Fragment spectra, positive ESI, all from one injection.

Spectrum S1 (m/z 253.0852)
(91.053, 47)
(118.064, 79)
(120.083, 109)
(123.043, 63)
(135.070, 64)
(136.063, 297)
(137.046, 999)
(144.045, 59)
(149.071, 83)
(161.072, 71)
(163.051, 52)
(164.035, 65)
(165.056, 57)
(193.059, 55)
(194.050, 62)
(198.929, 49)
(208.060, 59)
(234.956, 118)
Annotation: Ranked ion formulas (unconfirmed): C11H14ClN4O+ (score 0.20, explains 54%). RT = 1.0 min

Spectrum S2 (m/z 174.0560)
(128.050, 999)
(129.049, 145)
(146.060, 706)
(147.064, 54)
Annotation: [M+H]+ of C10H7NO2; best candidate, uncertain: 2-quinolinecarboxylic acid, O=C(O)c1ccc2ccccc2n1. RT = 3.4 min.
Structure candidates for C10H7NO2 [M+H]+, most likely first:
- 2-quinolinecarboxylic acid, O=C(O)c1ccc2ccccc2n1 0.64
- something else 0.36
Assigned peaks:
- 128.050 C9H6N+
- 146.060 C9H8NO+

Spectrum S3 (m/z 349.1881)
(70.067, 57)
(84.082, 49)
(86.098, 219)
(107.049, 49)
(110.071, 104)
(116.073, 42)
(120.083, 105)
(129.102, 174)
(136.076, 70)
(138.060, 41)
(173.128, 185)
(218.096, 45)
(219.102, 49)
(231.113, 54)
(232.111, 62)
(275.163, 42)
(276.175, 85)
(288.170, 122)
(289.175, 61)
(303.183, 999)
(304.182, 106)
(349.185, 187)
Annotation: Losses from the precursor: CH2O2 to 303.183. Low-mass fragments fit 110.071 C5H8N3+, 86.098 C5H12N+. Possible markers: 86.098 (leucine or isoleucine immonium). Ranked ion formulas (unconfirmed): C17H25N4O4+ (score 0.28, explains 71%). RT = 3.6 min

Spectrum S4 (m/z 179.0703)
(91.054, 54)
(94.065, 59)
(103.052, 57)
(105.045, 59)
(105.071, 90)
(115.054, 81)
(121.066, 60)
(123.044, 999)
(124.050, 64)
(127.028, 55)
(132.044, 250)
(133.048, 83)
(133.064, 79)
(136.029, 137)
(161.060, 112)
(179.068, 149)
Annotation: Ion C10H11O3+, likely [M+H]+ of C10H10O3; structure open. RT = 3.7 min.
Assigned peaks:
- 91.054 C7H7+
- 105.071 C8H9+
- 115.054 C9H7+
- 123.044 C7H7O2+
- 133.064 C9H9O+
- 161.060 C10H9O2+
- 179.068 C10H11O3+ precursor

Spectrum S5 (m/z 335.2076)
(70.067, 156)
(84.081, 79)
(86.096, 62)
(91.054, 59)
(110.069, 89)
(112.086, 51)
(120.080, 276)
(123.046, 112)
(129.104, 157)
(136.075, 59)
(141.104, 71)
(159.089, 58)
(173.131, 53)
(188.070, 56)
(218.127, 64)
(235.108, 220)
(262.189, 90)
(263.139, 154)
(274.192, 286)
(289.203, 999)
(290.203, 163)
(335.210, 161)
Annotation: Losses from the precursor: CH2O2 to 289.203. Low-mass fragments fit 91.054 C7H7+, 86.096 C5H12N+, 84.081 C5H10N+. Ranked ion formulas (unconfirmed): C17H27N4O3+ (score 0.25, explains 61%). RT = 3.7 min

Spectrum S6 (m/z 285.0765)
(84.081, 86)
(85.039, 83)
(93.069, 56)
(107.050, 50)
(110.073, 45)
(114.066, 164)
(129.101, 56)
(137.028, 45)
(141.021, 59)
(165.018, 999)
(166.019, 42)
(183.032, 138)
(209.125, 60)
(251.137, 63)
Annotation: Low-mass fragments fit 107.050 C7H7O+, 93.069 C7H9+, 85.039 C3H5N2O+, 84.081 C5H10N+. Ranked ion formulas (unconfirmed): C9H13N6O3S+ (score 0.14, explains 71%). RT = 3.8 min

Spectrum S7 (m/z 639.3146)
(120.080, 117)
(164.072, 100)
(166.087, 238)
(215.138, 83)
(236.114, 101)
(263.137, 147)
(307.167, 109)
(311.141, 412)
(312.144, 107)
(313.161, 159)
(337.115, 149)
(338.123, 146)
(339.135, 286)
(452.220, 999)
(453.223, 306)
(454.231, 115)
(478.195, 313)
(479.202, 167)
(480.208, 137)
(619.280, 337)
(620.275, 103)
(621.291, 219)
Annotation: Not annotated. RT = 4.2 min

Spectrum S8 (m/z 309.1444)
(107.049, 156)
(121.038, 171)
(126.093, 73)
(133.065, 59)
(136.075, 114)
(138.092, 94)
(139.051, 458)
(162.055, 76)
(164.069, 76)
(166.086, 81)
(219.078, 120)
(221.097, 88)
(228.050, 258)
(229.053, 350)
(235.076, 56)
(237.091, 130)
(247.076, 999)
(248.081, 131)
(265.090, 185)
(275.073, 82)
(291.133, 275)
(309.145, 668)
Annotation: Losses from the precursor: H2O to 291.133. Low-mass fragments fit 138.092 C8H12NO+. RT = 4.3 min

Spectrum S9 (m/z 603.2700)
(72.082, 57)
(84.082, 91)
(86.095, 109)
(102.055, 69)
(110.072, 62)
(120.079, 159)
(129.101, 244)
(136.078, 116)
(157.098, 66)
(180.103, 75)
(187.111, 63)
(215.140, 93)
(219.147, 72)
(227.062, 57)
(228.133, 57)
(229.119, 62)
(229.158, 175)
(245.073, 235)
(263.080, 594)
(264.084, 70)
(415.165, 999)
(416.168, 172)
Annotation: Low-mass fragments fit 102.055 C4H8NO2+, 84.082 C5H10N+. RT = 4.4 min

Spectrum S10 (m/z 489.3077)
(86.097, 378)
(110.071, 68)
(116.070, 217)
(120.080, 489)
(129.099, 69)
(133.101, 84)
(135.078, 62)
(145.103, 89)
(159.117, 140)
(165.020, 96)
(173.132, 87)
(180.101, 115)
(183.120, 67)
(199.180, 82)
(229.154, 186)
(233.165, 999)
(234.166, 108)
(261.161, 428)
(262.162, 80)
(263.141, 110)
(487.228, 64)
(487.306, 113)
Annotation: Tentative composition C26H41N4O5+. RT = 4.6 min.
Assigned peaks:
- 86.097 C5H12N+
- 110.071 C5H8N3+
- 116.070 C5H10NO2+
- 120.080 C8H10N+
- 133.101 C10H13+
- 159.117 C12H15+
- 173.132 C13H17+
- 180.101 C10H14NO2+
- 199.180 C11H23N2O+
- 229.154 C11H21N2O3+
- 233.165 C14H21N2O+
- 261.161 C15H21N2O2+
- 263.141 C17H17N3+•

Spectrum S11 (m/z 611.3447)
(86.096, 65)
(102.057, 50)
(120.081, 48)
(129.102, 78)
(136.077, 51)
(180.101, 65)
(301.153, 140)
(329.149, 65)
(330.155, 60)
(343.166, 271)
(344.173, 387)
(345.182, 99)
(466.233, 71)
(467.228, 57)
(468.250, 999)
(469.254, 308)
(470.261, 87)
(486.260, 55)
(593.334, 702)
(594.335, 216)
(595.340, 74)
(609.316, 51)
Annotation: Ion C33H47N4O7+, likely [M+H]+ of C33H46N4O7; structure open. RT = 4.7 min.
Assigned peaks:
- 86.096 C5H12N+
- 120.081 C8H10N+
- 129.102 C6H13N2O+
- 136.077 C8H10NO+
- 180.101 C10H14NO2+
- 329.149 C18H21N2O4+
- 330.155 C15H24NO7+
- 343.166 C19H23N2O4+
- 344.173 C19H24N2O4+•
- 345.182 C19H25N2O4+
- 466.233 C26H32N3O5+
- 467.228 C25H31N4O5+
- 468.250 C26H34N3O5+
- 486.260 C26H36N3O6+
- 593.334 C33H45N4O6+

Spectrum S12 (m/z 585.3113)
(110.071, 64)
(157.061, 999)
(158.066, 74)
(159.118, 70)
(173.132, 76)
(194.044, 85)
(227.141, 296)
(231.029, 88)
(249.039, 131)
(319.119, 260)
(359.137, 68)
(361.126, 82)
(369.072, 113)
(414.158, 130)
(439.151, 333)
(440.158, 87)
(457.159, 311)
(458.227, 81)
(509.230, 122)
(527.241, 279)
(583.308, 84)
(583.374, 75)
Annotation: Low-mass fragments fit 159.118 C12H15+. RT = 5.1 min

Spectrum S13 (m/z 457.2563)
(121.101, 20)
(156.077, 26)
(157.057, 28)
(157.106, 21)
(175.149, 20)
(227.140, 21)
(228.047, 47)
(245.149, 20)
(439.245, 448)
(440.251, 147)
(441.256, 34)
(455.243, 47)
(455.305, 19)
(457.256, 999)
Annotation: Tentative composition C25H38NaO6+. RT = 5.2 min.
Assigned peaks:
- 121.101 C9H13+
- 175.149 C13H19+
- 227.140 C14H20NaO+
- 439.245 C25H36NaO5+
- 457.256 C25H38NaO6+ precursor

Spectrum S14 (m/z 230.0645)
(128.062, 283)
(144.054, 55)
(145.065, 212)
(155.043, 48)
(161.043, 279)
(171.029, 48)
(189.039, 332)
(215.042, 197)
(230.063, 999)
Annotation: Composition C13H12NOS+; not identified further. This scan alone may not settle the call. RT = 5.8 min.
Assigned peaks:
- 128.062 C10H8+•
- 145.065 C10H9O+
- 161.043 C10H9S+
- 215.042 C12H9NOS+•
- 230.063 C13H12NOS+ precursor

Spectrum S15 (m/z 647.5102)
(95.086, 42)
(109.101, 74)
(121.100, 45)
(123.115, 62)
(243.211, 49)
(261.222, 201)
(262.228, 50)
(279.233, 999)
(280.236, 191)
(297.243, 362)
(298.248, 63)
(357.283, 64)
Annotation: Tentative composition C36H71O9+. RT = 6.6 min.
Assigned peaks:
- 95.086 C7H11+
- 109.101 C8H13+
- 121.100 C9H13+
- 243.211 C18H27+
- 261.222 C18H29O+
- 279.233 C18H31O2+
- 297.243 C18H33O3+

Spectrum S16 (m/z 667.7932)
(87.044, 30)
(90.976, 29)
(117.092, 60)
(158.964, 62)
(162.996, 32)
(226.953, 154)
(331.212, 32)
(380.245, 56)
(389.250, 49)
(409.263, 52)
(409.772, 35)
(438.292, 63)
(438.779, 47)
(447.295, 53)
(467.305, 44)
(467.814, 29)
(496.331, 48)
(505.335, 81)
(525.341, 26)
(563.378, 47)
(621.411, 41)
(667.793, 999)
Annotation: Low-mass fragments fit 117.092 C6H13O2+, 87.044 C4H7O2+. RT = 12.1 min

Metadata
Source: Rattus norvegicus
Mass spectrometer: impact
Preparation in this study: Cecal contents weighed and extracted with added solvent in deep-well plate; C18 reversed-phase UHPLC, Bruker maXis Impact, positive mode LC-MS/MS.
Method: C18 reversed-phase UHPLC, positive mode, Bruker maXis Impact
Material: cecal content
Tags: GNPS, Metabolomics
